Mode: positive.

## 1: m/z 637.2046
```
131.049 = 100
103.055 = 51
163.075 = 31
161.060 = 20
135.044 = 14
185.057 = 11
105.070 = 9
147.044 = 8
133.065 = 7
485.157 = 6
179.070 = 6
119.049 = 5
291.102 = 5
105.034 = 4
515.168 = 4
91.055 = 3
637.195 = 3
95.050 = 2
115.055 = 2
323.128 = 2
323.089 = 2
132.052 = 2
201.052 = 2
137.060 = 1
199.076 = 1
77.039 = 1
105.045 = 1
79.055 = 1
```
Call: Fragments with one fitting formula: 105.070 C8H9+, 103.055 C8H7+. Ranked ion formulas (unconfirmed): C30H38O13P+ (score 0.29, explains 100%); C35H34NaO10+ (score 0.12, explains 100%). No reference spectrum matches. Energy setting: 27.5.

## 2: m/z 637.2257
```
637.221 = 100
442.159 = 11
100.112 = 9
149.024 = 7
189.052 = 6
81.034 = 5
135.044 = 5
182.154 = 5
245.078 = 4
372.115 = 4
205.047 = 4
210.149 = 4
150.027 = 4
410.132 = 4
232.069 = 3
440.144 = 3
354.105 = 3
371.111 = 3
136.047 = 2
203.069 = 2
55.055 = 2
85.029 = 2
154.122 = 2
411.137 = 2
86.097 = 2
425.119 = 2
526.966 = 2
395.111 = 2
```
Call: Fragments with one fitting formula: 100.112 C6H14N+, 86.097 C5H12N+, 81.034 C5H5O+. Possible markers: 86.097 (leucine or isoleucine immonium). Formula: undetermined. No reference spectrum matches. Energy setting: 27.5.

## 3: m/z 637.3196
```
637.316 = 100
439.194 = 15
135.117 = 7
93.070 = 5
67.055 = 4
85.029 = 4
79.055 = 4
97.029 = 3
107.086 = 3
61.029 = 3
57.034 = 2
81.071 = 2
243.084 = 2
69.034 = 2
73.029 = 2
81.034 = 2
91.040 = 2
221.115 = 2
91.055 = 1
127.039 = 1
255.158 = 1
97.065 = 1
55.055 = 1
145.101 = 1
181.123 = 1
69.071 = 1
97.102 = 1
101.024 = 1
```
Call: Ion C31H50NaO12+, likely [M+Na]+ of C31H50O12; structure open. Confidence 0.85. Energy setting: 27.5.
Annotated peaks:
55.055: C4H7+
57.034: C3H5O+
61.029: C2H5O2+
67.055: C5H7+
69.034: C4H5O+
69.071: C5H9+
73.029: C3H5O2+
79.055: C6H7+
81.034: C5H5O+
81.071: C6H9+
85.029: C4H5O2+
91.040: C3H7O3+
91.055: C7H7+
93.070: C7H9+
97.029: C5H5O2+
97.065: C6H9O+
97.102: C7H13+
101.024: C4H5O3+
107.086: C8H11+
127.039: C6H7O3+
135.117: C10H15+
145.101: C11H13+
181.123: C11H17O2+
221.115: C11H18NaO3+
243.084: C9H16NaO6+
255.158: C14H23O4+
439.194: C20H32NaO9+
637.316: precursor

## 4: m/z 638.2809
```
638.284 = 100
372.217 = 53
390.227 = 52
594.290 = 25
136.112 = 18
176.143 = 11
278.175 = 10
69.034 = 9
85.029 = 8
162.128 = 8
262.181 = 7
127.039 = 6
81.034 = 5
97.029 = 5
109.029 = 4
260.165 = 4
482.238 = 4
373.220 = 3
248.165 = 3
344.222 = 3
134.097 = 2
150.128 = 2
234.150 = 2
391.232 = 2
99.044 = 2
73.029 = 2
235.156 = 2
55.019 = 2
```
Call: Precursor loses CO2 to 594.290. Ranked ion formulas (unconfirmed): C31H44NO13+ (score 0.68, explains 88%). Assuming C31H44NO13+: peaks explained: 594.290 C30H44NO11+, 482.238 C24H36NO9+, 390.227 C22H32NO5+, 372.217 C22H30NO4+, 344.222 C21H30NO3+, 278.175 C16H24NO3+, 262.181 C16H24NO2+, 260.165 C16H22NO2+, 248.165 C15H22NO2+, 234.150 C14H20NO2+, 176.143 C12H18N+, 162.128 C11H16N+, 150.128 C10H16N+, 127.039 C6H7O3+, 109.029 C6H5O2+, 99.044 C5H7O2+, 97.029 C5H5O2+, 85.029 C4H5O2+, 81.034 C5H5O+, 69.034 C4H5O+. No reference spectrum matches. Energy setting: 27.5.

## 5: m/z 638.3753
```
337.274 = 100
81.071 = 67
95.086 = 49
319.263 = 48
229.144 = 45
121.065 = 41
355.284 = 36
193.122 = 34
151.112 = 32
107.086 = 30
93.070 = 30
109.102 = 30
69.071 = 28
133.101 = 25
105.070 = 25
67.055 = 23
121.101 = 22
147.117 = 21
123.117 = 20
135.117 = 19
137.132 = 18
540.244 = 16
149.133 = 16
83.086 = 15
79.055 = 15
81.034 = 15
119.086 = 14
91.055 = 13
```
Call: Ion C30H56NO13+, likely [M+NH4]+ of C30H52O13; structure open. Confidence 0.72. Energy setting: 27.5.
Annotated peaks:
67.055: C5H7+
69.071: C5H9+
79.055: C6H7+
81.034: C5H5O+
81.071: C6H9+
83.086: C6H11+
91.055: C7H7+
93.070: C7H9+
95.086: C7H11+
105.070: C8H9+
107.086: C8H11+
109.102: C8H13+
119.086: C9H11+
121.065: C8H9O+
121.101: C9H13+
123.117: C9H15+
133.101: C10H13+
135.117: C10H15+
137.132: C10H17+
147.117: C11H15+
149.133: C11H17+
151.112: C10H15O+
193.122: C12H17O2+
229.144: C12H21O4+
319.263: C21H35O2+
337.274: C21H37O3+
355.284: C21H39O4+

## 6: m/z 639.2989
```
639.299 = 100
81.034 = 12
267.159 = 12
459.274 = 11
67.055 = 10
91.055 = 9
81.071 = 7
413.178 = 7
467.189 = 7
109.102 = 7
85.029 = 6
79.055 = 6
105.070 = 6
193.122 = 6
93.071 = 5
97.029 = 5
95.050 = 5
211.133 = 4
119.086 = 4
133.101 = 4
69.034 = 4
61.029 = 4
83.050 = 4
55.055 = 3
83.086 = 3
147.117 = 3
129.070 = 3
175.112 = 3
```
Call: Fragments with one fitting formula: 147.117 C11H15+, 133.101 C10H13+, 129.070 C10H9+, 119.086 C9H11+, 109.102 C8H13+, 105.070 C8H9+, 95.050 C6H7O+. Formula: undetermined. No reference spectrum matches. Energy setting: 27.5.

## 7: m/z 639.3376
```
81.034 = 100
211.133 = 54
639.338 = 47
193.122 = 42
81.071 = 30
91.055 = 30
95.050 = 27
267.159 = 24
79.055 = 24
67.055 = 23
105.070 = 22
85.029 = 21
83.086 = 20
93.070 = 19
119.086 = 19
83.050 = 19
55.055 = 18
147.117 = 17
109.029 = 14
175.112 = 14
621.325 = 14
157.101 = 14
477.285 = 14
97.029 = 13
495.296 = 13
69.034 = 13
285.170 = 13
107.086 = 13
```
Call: Ion formula probably C33H51O12+. Confidence 0.81. Energy setting: 27.5.
Annotated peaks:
55.055: C4H7+
67.055: C5H7+
69.034: C4H5O+
79.055: C6H7+
81.034: C5H5O+
81.071: C6H9+
83.050: C5H7O+
83.086: C6H11+
85.029: C4H5O2+
91.055: C7H7+
93.070: C7H9+
95.050: C6H7O+
97.029: C5H5O2+
105.070: C8H9+
107.086: C8H11+
109.029: C6H5O2+
119.086: C9H11+
147.117: C11H15+
157.101: C12H13+
175.112: C12H15O+
193.122: C12H17O2+
211.133: C12H19O3+
267.159: C15H23O4+
285.170: C15H25O5+
477.285: C27H41O7+
495.296: C27H43O8+
621.325: C33H49O11+ loss of H2O
639.338: precursor

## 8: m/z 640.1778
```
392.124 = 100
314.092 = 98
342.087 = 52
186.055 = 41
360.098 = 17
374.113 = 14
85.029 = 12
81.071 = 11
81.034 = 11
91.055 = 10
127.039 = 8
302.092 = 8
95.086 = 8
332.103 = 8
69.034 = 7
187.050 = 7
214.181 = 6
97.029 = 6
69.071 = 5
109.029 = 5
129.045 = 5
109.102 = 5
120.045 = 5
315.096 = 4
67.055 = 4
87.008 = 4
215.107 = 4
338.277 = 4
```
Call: Fragments with one fitting formula: 129.045 C8H5N2+, 127.039 C6H7O3+, 109.029 C6H5O2+, 97.029 C5H5O2+, 95.086 C7H11+, 91.055 C7H7+. Ranked ion formulas (unconfirmed): C30H30N3O13+ (score 0.26, explains 81%). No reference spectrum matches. Energy setting: 27.5.

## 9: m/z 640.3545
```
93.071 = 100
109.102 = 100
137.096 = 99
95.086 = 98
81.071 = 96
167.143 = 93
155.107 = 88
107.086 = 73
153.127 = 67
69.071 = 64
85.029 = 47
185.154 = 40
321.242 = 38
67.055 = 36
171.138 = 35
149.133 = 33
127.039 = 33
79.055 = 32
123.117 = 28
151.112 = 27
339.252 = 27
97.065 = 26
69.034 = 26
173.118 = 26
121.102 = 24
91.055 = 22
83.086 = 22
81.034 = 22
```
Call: Fragments with one fitting formula: 173.118 C9H17O3+, 171.138 C10H19O2+, 167.143 C11H19O+, 155.107 C9H15O2+, 153.127 C10H17O+, 151.112 C10H15O+, 149.133 C11H17+, 137.096 C9H13O+, 127.039 C6H7O3+, 123.117 C9H15+, 121.102 C9H13+, 109.102 C8H13+, 107.086 C8H11+, 97.065 C6H9O+, 95.086 C7H11+, 85.029 C4H5O2+. Formula: undetermined. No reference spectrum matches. Energy setting: 27.5.

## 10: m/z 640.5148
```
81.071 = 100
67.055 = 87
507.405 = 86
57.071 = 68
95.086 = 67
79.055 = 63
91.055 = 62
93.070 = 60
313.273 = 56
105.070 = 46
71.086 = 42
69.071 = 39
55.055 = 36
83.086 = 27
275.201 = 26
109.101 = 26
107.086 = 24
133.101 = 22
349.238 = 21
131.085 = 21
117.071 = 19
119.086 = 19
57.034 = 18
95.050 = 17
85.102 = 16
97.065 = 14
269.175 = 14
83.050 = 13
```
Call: Ion C37H70NO7+, likely [M+NH4]+ of C37H66O7; structure open. Confidence 0.73. Energy setting: 27.5.
Annotated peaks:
55.055: C4H7+
57.034: C3H5O+
57.071: C4H9+
67.055: C5H7+
69.071: C5H9+
71.086: C5H11+
79.055: C6H7+
81.071: C6H9+
83.050: C5H7O+
83.086: C6H11+
85.102: C6H13+
91.055: C7H7+
93.070: C7H9+
95.050: C6H7O+
95.086: C7H11+
97.065: C6H9O+
105.070: C8H9+
107.086: C8H11+
109.101: C8H13+
117.071: C9H9+
119.086: C9H11+
131.085: C10H11+
133.101: C10H13+
269.175: C15H25O4+
275.201: C18H27O2+
313.273: C19H37O3+
349.238: C21H33O4+
507.405: C31H55O5+

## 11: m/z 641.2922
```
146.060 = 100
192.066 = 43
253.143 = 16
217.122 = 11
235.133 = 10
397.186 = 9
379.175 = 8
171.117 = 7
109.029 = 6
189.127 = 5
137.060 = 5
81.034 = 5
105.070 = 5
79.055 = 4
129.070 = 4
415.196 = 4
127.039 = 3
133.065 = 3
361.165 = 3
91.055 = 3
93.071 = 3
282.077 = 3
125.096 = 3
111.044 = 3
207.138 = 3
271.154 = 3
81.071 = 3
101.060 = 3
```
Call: Fragments with one fitting formula: 171.117 C13H15+, 109.029 C6H5O2+. Ranked ion formulas (unconfirmed): C30H45N2O13+ (score 0.27, explains 93%). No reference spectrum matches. Energy setting: 27.5.

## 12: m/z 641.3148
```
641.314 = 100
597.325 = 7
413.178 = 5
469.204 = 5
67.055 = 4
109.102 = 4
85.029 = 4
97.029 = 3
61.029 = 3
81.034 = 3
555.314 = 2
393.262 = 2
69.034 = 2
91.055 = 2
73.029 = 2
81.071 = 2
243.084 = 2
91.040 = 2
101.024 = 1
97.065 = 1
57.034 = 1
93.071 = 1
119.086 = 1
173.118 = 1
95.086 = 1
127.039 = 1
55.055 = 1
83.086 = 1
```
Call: Ion formula probably C30H50NaO13+. Confidence 0.59. Energy setting: 27.5.
Annotated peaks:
55.055: C4H7+
57.034: C3H5O+
61.029: C2H5O2+
67.055: C5H7+
69.034: C4H5O+
73.029: C3H5O2+
81.034: C5H5O+
81.071: C6H9+
83.086: C6H11+
85.029: C4H5O2+
91.040: C3H7O3+
91.055: C7H7+
93.071: C7H9+
95.086: C7H11+
97.029: C5H5O2+
97.065: C6H9O+
101.024: C4H5O3+
109.102: C8H13+
119.086: C9H11+
127.039: C6H7O3+
173.118: C9H17O3+
243.084: C9H16NaO6+
393.262: C21H38NaO5+
413.178: C18H30NaO9+
469.204: C21H34NaO10+
555.314: C27H48NaO10+ loss of C3H2O3
597.325: C29H50NaO11+ loss of CO2
641.314: precursor

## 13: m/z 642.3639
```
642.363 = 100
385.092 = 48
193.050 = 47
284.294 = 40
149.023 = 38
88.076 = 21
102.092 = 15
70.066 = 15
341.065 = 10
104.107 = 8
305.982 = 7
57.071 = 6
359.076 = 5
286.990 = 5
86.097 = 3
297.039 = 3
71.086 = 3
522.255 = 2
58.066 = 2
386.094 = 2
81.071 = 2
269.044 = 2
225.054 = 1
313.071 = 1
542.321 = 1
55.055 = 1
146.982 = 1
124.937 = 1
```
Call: Ranked ion formulas (unconfirmed): C36H52NO9+ (score 0.68, explains 69%). Assuming C36H52NO9+: fragments: 385.092 C20H17O8+, 359.076 C18H15O8+, 341.065 C18H13O7+, 297.039 C16H9O6+, 284.294 C18H38NO+, 193.050 C10H9O4+, 149.023 C8H5O3+, 71.086 C5H11+, 57.071 C4H9+. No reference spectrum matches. Energy setting: 27.5.

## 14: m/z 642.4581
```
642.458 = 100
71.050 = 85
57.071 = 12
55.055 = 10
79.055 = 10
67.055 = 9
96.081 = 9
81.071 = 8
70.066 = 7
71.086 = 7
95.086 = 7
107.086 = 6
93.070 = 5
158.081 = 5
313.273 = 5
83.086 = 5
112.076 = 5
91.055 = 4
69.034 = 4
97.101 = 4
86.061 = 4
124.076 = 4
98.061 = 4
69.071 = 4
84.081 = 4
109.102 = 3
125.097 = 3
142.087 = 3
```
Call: Ion formula probably C35H64NO9+. Confidence 0.59. Energy setting: 27.5.
Annotated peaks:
55.055: C4H7+
57.071: C4H9+
67.055: C5H7+
69.034: C4H5O+
69.071: C5H9+
70.066: C4H8N+
71.050: C4H7O+
71.086: C5H11+
79.055: C6H7+
81.071: C6H9+
83.086: C6H11+
84.081: C5H10N+
86.061: C4H8NO+
91.055: C7H7+
93.070: C7H9+
95.086: C7H11+
96.081: C6H10N+
97.101: C7H13+
98.061: C5H8NO+
107.086: C8H11+
112.076: C6H10NO+
124.076: C7H10NO+
158.081: C7H12NO3+
313.273: C19H37O3+
642.458: precursor

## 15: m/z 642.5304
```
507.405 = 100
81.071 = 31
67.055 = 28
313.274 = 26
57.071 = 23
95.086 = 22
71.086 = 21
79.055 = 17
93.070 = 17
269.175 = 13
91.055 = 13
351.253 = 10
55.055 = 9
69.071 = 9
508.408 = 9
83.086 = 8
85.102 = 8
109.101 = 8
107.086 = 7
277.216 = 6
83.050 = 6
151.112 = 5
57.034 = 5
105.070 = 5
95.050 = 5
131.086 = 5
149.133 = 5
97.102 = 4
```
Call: Fragments with one fitting formula: 151.112 C10H15O+, 109.101 C8H13+, 107.086 C8H11+, 95.086 C7H11+, 93.070 C7H9+, 91.055 C7H7+, 83.086 C6H11+. Formula: undetermined. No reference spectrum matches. Energy setting: 27.5.

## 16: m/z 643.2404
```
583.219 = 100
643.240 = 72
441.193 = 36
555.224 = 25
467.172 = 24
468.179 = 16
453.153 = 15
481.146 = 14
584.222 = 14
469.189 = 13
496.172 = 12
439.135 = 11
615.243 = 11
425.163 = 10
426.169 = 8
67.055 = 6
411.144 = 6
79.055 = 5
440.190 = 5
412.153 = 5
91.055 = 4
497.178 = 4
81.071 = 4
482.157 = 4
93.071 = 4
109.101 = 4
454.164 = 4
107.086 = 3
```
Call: Ion formula probably C34H35N4O9+. Confidence 0.81. Energy setting: 27.5.
Annotated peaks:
67.055: C5H7+
79.055: C6H7+
81.071: C6H9+
91.055: C7H7+
425.163: C27H23NO4+•
426.169: C27H24NO4+
441.193: C26H25N4O3+
453.153: C23H23N3O7+•
467.172: C27H23N4O4+
496.172: C25H26N3O8+
555.224: C31H31N4O6+ loss of C3H4O3
583.219: C32H31N4O7+ loss of C2H4O2
615.243: C33H35N4O8+ loss of CO
643.240: precursor

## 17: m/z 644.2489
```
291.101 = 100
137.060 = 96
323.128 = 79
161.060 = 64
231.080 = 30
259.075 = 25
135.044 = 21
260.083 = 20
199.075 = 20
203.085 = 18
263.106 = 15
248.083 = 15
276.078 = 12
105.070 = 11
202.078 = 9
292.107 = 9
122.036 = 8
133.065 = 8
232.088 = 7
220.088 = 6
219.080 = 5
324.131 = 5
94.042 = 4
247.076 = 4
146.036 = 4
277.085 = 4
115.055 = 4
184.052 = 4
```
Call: Ranked ion formulas (unconfirmed): C36H38NO10+ (score 0.62, explains 97%). Assuming C36H38NO10+: fragment formulas: 323.128 C20H19O4+, 291.101 C19H15O3+, 263.106 C18H15O2+, 259.075 C18H11O2+, 247.076 C17H11O2+, 231.080 C17H11O+, 219.080 C16H11O+, 203.085 C16H11+, 199.075 C13H11O2+, 161.060 C10H9O2+, 137.060 C8H9O2+, 135.044 C8H7O2+, 133.065 C9H9O+, 105.070 C8H9+. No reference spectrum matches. Energy setting: 27.5.

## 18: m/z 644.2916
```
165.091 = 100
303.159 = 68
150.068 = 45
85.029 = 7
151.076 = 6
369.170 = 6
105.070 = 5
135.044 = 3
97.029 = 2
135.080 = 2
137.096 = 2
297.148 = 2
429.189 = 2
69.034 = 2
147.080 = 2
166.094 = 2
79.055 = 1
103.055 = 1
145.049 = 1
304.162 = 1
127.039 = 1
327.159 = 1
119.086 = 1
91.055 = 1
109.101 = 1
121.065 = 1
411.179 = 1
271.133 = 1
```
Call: Ion formula probably C30H46NO14+. Confidence 0.60. Energy setting: 27.5.
Annotated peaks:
85.029: C4H5O2+
105.070: C8H9+
150.068: C9H10O2+•
151.076: C9H11O2+
165.091: C10H13O2+
303.159: C18H23O4+

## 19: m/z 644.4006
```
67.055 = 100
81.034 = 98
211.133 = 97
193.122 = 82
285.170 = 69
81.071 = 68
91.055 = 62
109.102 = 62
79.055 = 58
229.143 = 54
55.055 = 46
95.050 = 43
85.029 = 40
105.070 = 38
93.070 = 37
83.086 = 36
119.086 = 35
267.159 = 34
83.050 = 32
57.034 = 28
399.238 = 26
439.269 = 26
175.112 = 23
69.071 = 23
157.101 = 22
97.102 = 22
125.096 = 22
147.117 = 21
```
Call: Fragments with one fitting formula: 157.101 C12H13+, 147.117 C11H15+, 125.096 C8H13O+, 119.086 C9H11+, 109.102 C8H13+, 105.070 C8H9+, 97.102 C7H13+, 95.050 C6H7O+, 93.070 C7H9+, 91.055 C7H7+, 85.029 C4H5O2+. Possible markers: 91.055 (benzyl or tropylium). Formula: undetermined. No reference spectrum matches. Energy setting: 27.5.

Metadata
Study organism: Stemona japonica
Acquired on: Q Exactive
Title: Reference metabolome of Stemona japonica, several tissues, redundant spectra removed
